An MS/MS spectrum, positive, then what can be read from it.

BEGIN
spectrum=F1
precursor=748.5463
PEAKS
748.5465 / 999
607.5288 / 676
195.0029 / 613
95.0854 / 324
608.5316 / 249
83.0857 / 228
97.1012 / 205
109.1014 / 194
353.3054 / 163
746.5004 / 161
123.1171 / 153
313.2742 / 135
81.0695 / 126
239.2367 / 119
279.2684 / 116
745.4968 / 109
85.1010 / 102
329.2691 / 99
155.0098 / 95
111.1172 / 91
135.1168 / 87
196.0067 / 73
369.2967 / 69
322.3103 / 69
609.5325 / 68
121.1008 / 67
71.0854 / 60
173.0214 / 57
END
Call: Best ion formula, uncertain: C40H79NO9P+. Estimated probability 0.58. Observed at 18.7 min.

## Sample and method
Organism or sample type: Burkholderia
Instrument: impact
Sample metadata: time: 24 h; medium: LB; strain: Burkholderia cenocepacia J2315; extract: ethyl acetate
Study: Burkholderia trimethoprim LB
Repository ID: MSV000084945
